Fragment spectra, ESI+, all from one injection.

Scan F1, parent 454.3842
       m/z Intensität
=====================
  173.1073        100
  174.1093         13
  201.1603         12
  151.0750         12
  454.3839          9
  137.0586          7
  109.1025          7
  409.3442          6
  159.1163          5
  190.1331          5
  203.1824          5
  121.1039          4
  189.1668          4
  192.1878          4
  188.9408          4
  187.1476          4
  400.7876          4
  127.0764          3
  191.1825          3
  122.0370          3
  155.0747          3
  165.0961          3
Low-mass fragments fit 173.1073 C11H13N2+, 159.1163 C12H15+. Observed at 573 s.

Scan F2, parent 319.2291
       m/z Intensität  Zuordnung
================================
  165.0917        100 C10H13O2+
  137.0956         19  C9H13O+
  166.0964         15
  107.0494          6   C7H7O+
  119.0912          4
  205.1261          4
  109.1002          4
  138.1006          4
  121.0956          3
  244.1405          3
  226.1253          3
  233.0804          3
  131.0585          3
  142.0744          3
  151.1121          3
  153.0926          3
  191.1019          3
  211.1413          3
  182.0607          3
  270.2520          3
  173.1389          3
  177.9929          3
C20H31O3+; most likely C20H30O3 as [M+H]+. No structure assigned. Class: Benzopyrans. A better scan would help confirm this. Observed at 533 s.
Ranked candidates for C20H30O3 [M+H]+: CC(=O)C(C)CCCC1(C)CCc2c(C)c(O)c(C)c(C)c2O1 43% | CCCCCCC1(C)CCc2c(C=O)c(OC)c(C)c(C)c2O1 13% | Cc1c(C)c2c(c(C)c1O)CCC(C)(CC1CC(C)CCO1)O2 7% | Cc1c(C)c2c(c(C)c1O)CC(C)C(C)(C1CC(C)CCO1)O2 4% | not listed 33%

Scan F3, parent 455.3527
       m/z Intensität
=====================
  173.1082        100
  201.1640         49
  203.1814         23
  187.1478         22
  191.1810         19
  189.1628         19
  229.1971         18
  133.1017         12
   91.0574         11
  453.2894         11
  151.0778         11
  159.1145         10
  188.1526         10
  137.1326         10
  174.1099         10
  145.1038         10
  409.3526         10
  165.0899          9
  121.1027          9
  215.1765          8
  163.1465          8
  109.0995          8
Low-mass fragments fit 137.1326 C10H17+, 133.1017 C10H13+. Observed at 574 s.

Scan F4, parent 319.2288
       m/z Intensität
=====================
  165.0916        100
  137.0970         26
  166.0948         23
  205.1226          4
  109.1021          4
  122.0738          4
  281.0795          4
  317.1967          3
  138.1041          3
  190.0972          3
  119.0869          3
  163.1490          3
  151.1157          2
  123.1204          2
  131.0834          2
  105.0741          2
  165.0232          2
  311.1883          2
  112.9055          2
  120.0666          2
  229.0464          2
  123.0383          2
Low-mass fragments fit 165.0916 C10H13O2+. Candidate ion formulas, none certain: C20H31O3+ 0.26. Observed at 557 s.

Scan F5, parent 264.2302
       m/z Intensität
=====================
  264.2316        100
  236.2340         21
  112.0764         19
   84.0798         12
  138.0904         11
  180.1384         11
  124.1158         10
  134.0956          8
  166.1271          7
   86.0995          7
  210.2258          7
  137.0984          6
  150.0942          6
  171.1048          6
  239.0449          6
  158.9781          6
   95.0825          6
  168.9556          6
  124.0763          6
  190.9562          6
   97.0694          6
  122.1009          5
Mass differences fit CO to 236.2340. Observed at 548 s.

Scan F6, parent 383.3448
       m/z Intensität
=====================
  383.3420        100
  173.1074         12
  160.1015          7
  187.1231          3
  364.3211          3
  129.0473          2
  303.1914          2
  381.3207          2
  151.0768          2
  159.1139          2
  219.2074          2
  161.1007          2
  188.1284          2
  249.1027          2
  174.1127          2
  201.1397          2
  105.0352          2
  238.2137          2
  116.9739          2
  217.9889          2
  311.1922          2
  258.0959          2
Ion formula probably C26H43N2+. Observed at 581 s.

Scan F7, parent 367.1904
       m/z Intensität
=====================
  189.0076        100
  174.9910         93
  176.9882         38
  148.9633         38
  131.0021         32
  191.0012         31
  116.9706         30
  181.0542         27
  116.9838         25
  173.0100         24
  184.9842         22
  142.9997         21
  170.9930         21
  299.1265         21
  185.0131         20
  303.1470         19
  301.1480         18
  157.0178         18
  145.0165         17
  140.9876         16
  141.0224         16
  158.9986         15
Probably not a sample metabolite as such: calcium adduct ion, CaC15H32N2O4Na+. Observed at 592 s.

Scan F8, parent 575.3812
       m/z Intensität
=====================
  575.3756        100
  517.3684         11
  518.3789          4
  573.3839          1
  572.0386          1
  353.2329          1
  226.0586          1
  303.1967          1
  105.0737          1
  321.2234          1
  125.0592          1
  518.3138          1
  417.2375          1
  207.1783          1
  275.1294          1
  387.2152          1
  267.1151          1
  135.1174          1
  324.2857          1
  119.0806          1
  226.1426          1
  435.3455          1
Low-mass fragments fit 135.1174 C10H15+. Observed at 537 s.

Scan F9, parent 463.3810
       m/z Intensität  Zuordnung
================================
  165.0912        100 C10H13O2+
  294.3158         76
  312.3247         15
  205.1214          9 C13H17O2+
  166.0952          8
  164.0831          7
  426.3501          6
  392.2895          4
  137.0958          3
  155.0096          3
  295.3155          3
  179.1080          3
  427.3553          2
  448.3205          2
  444.3621          2
  191.1069          2
  109.1014          2
  149.0966          2
C29H51O4+; most likely C29H50O4 as [M+H]+. No structure assigned. Class: Prenol lipids. Observed at 531 s.
Ranked candidates for C29H50O4 [M+H]+: Cc1c(C)c2c(c(C)c1O)CCC(C)(CCCC(C)CC(O)CC(C)CCCC(C)(C)O)O2 16% | Cc1c(C)c2c(c(C)c1O)CCC(C)(CCCC(C)CCCC(C)(O)CCCC(C)(C)O)O2 4% | Cc1c(C)c2c(c(C)c1O)CCC(C)(CCC(O)C(C)(O)CCCC(C)CCCC(C)C)O2 (in silico) 3% | not listed 77%

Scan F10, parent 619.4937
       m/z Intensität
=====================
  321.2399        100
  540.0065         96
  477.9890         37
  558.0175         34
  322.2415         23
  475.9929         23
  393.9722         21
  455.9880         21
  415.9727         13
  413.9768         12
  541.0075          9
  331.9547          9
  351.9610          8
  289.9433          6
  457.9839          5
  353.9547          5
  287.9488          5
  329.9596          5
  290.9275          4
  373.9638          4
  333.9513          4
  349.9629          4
Ion formula probably C36H68NaO6+. A better scan would help confirm this. Much of the strong signal is not assigned to this ion. Observed at 529 s.

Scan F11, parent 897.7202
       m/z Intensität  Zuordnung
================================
  431.3508        100 C28H47O3+
  151.0755         33 C9H11O2+
  432.3564         27
  413.3403         14 C28H45O2+
  221.1183          9 C13H17O3+
  191.1055          9
  433.3577          5
  205.1215          5 C13H17O2+
  177.0915          5 C11H13O2+
  414.3446          5
  203.1069          4 C13H15O2+
  231.1397          4
  217.1198          4
  152.0802          3
  165.0934          2
Ion formula probably C56H97O8+. Observed at 567 s.

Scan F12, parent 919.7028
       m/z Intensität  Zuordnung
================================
  471.3434        100 C28H48NaO4+
  472.3478         32
  470.3363         21 C28H47NaO4+•
  473.3500          4
  469.3269          3
  321.2782          3
Ion formula probably C56H96NaO8+. Observed at 566 s.

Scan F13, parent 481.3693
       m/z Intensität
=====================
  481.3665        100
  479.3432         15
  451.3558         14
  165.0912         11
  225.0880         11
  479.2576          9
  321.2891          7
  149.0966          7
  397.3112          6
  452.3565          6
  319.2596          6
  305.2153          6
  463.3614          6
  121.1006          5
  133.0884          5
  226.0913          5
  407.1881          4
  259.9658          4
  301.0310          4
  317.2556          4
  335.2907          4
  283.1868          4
Mass differences fit CH2O to 451.3558. Low-mass fragments fit 149.0966 C10H13O+, 121.1006 C9H13+. Observed at 592 s.

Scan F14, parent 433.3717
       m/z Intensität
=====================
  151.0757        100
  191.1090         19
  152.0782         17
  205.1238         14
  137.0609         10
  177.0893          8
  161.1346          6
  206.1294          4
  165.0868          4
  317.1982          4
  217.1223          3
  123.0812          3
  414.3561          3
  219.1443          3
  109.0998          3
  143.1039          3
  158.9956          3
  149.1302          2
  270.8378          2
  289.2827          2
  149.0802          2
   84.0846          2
Candidate ion formulas, none certain: C28H49O3+ 0.28. Observed at 562 s.

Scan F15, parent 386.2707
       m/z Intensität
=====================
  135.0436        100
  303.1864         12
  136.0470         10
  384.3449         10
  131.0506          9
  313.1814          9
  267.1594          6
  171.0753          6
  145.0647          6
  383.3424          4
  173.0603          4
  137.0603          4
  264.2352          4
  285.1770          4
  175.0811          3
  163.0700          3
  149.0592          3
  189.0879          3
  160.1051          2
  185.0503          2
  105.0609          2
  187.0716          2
Candidate ion formulas, none certain: C24H36NO3+ 0.35. Observed at 591 s.

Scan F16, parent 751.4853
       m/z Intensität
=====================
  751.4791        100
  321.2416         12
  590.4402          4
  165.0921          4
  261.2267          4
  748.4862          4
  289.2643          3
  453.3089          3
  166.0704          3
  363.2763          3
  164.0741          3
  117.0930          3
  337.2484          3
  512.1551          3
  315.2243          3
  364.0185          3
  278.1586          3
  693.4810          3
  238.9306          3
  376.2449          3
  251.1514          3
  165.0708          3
Not annotated. Observed at 534 s.

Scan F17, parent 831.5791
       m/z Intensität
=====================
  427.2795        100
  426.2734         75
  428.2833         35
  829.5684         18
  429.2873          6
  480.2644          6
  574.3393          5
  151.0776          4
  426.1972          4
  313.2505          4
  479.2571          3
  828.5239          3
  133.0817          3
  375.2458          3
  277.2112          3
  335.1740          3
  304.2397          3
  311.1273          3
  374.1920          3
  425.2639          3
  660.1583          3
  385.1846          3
Ion formula probably C50H80NaO8+. This ion alone may not settle the call. Observed at 580 s.

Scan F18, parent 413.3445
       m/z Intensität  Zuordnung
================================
  151.0749        100 C9H11O2+
  177.0909         53 C11H13O2+
  191.1059         50 C12H15O2+
  205.1218         35 C13H17O2+
  217.1210         28
  203.1077         14 C13H15O2+
  189.0917         10 C12H13O2+
  190.0980          9
  176.0828          8
  202.1006          8
  163.1117          7 C11H15O+
  135.0811          7  C9H11O+
  152.0781          6
  192.1094          6
  165.0939          5
  188.0845          5
  149.0975          5
  163.0740          5
  123.0830          5
  175.1112          4 C12H15O+
  178.0953          4
  157.1015          4
[M+H]+ of C28H44O2; a weak lead is CC(C)=CCCC(C)CCCC(C)=CCCC1(C)CCc2cc(O)c(C)c(C)c2O1 or something close to it. Class: Prenol lipids. Observed at 566 s.
Ranked candidates for C28H44O2 [M+H]+: CC(C)=CCCC(C)CCCC(C)=CCCC1(C)CCc2cc(O)c(C)c(C)c2O1 26% | CC(=CCCC1(C)CCc2c(C)c(O)cc(C)c2O1)CCC=C(C)CCCC(C)C 20% | C=CC(C(C)CCC=C(C)CCCC(C)C)C1(C)CCc2c(C)c(O)cc(C)c2O1 3% | not listed 51%

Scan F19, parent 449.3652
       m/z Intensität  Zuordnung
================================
  151.0762        100 C9H11O2+
  191.1067         75 C12H15O2+
  177.0909         46 C11H13O2+
  205.1231         39 C13H17O2+
  165.0914         19 C10H13O2+
  152.0775         16
  192.1098         13
  189.0905         12 C12H13O2+
  164.0862          8
  203.1081          7
  135.0787          6
  217.1224          6 C14H17O2+
  221.1196          5
  178.0962          5
  166.0939          5
  231.1368          4 C15H19O2+
  431.3499          4
  163.0739          4
  206.1254          4
  413.3383          3
  175.0784          3
  163.1108          3
Ion formula probably C28H49O4+. This ion alone may not settle the call. Observed at 585 s.

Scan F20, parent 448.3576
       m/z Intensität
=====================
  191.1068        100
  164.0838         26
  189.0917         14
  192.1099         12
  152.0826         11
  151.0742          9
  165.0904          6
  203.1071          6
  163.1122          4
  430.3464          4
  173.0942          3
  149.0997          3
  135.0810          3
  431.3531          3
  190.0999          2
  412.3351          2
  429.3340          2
Candidate ion formulas, none certain: C24H51NO4P+ 0.53; C26H46N3O3+ 0.18. The first would be C24H50NO4P as [M+H]+. Observed at 565 s.

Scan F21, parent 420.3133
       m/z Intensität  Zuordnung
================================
  136.0761        100 C8H10NO+
  165.0558         55
  182.0793         25
  147.0439         23  C9H7O2+
  137.0770         12
   91.0572         11
  120.0560         10
  119.0462         10
  166.0610         10
  109.1009         10   C8H13+
  119.0862         10   C9H11+
  189.1716         10
  398.2670          7
  360.2633          7
  105.0719          7
  283.1907          6 C16H27O4+
  183.0862          6
  236.1296          6
  180.1062          6
  166.0986          6
  174.9828          6
  237.1506          6
[M+H]+ of C25H41NO4; probably Tyr-C16:0, CCCCCCCCCCCCCCCC(=O)NC(Cc1ccc(O)cc1)C(=O)O or a near isomer. Class: Carboxylic acids and derivatives. Observed at 573 s.
Ranked candidates for C25H41NO4 [M+H]+: Tyr-C16:0, CCCCCCCCCCCCCCCC(=O)NC(Cc1ccc(O)cc1)C(=O)O 37% | not listed 63%

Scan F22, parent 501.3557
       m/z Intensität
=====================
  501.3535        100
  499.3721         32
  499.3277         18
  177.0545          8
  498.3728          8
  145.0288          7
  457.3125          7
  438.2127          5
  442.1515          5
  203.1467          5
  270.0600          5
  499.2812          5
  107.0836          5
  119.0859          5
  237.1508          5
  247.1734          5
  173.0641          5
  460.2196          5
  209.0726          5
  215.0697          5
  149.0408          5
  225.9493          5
Low-mass fragments fit 119.0859 C9H11+. Observed at 600 s.

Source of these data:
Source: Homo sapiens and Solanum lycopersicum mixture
Acquired on: maXis
This injection: extract: 70/30 methanol/water, SPE Oasis HLB; material: mixture of human serum (NIST SRM 1950), human fecal extracts and tomato seedling extract; serum percent: 25
Data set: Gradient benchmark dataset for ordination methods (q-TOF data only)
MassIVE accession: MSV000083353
